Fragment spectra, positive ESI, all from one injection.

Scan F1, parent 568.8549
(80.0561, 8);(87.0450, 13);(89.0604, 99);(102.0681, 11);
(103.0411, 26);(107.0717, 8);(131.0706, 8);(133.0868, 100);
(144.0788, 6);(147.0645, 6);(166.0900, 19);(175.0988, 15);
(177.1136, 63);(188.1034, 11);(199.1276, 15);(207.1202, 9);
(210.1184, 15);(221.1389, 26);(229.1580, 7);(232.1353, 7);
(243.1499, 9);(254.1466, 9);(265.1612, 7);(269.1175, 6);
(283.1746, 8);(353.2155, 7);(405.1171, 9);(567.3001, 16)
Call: By mass alone: 133.0868 C6H13O3+, 131.0706 C6H11O3+, 89.0604 C4H9O2+. Commonly read as 133.0868 (polyethylene glycol unit), 89.0604 (polyethylene glycol unit), though other structures fit. tR 3.6 min.

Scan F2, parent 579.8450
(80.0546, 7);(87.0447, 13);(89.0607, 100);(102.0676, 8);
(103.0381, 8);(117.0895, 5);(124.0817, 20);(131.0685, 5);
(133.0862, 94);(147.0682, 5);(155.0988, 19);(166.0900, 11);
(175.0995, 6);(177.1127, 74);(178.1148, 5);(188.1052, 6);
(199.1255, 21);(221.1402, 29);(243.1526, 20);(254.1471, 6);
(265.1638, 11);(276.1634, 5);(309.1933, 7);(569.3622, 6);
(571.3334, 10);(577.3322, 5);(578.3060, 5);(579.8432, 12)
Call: By mass alone: 133.0862 C6H13O3+, 87.0447 C4H7O2+. Commonly read as 133.0862 (polyethylene glycol unit), though other structures fit. tR 3.6 min.

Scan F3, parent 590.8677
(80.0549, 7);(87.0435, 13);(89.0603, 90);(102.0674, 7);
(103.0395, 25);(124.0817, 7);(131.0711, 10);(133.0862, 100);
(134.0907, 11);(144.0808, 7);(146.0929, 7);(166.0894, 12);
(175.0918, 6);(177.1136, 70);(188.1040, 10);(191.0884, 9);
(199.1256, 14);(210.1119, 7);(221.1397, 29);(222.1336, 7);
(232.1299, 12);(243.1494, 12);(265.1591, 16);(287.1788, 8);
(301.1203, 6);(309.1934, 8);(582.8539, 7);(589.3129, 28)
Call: By mass alone: 133.0862 C6H13O3+, 103.0395 C4H7O3+, 89.0603 C4H9O2+. Commonly read as 133.0862 (polyethylene glycol unit), 89.0603 (polyethylene glycol unit), though other structures fit. tR 3.6 min.

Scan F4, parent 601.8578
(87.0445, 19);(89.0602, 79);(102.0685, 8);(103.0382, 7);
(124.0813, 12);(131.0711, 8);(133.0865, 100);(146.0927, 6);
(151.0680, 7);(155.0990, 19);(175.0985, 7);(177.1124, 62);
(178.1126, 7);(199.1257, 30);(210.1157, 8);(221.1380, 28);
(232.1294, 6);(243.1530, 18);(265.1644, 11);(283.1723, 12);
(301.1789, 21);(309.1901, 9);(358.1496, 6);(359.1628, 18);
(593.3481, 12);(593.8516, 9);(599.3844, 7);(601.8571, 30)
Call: By mass alone: 133.0865 C6H13O3+, 89.0602 C4H9O2+, 87.0445 C4H7O2+. Commonly read as 133.0865 (polyethylene glycol unit), 89.0602 (polyethylene glycol unit), though other structures fit. tR 3.6 min.

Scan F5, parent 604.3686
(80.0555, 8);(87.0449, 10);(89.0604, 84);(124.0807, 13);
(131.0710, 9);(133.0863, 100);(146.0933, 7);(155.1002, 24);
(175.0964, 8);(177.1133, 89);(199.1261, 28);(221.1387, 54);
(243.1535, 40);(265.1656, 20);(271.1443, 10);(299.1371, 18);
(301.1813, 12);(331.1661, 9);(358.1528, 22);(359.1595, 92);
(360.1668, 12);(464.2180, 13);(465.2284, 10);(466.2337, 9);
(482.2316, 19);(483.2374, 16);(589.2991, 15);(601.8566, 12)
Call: Ion formula probably C30H54NO11+. tR 3.6 min.

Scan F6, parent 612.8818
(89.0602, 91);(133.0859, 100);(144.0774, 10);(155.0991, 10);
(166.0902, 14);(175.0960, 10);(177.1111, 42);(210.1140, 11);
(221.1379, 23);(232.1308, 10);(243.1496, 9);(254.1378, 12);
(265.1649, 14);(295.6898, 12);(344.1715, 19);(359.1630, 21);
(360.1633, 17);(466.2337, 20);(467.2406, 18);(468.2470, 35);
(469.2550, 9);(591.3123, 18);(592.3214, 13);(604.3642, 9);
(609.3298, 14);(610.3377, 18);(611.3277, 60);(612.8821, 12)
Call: By mass alone: 144.0774 C5H10N3O2+, 133.0859 C6H13O3+, 89.0602 C4H9O2+. Commonly read as 133.0859 (polyethylene glycol unit), 89.0602 (polyethylene glycol unit), though other structures fit. tR 3.6 min.

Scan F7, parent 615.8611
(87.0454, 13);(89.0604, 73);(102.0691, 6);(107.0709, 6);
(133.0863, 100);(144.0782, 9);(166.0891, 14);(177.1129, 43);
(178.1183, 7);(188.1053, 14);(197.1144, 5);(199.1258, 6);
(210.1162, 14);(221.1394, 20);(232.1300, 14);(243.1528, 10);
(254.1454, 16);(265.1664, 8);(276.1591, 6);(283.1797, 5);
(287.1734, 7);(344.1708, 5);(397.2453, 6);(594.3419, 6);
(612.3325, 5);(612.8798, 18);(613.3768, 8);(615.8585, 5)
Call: By mass alone: 133.0863 C6H13O3+, 107.0709 C4H11O3+, 89.0604 C4H9O2+. Commonly read as 133.0863 (polyethylene glycol unit), 89.0604 (polyethylene glycol unit), though other structures fit. tR 3.6 min.

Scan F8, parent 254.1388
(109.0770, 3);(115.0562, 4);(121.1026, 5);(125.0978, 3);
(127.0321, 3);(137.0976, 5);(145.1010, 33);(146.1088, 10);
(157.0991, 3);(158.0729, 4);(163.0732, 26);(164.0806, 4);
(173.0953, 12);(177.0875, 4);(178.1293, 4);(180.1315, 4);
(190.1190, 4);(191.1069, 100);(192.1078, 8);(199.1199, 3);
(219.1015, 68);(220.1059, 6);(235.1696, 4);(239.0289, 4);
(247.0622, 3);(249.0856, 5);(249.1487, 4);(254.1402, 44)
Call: Ion formula probably C13H20NO4+. A better scan would help confirm this. tR 3.6 min.
Structure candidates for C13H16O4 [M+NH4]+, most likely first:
- Ibuprofen carboxy acid, CC(Cc1ccc(C(C)C(=O)O)cc1)C(=O)O (18%)
- other (82%)

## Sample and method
Organism: Homo sapiens
Acquired on: maXis impact HD
This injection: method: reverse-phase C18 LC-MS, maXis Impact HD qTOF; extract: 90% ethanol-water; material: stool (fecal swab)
Dataset: American Gut Phase 1 - Metabolomics
Repository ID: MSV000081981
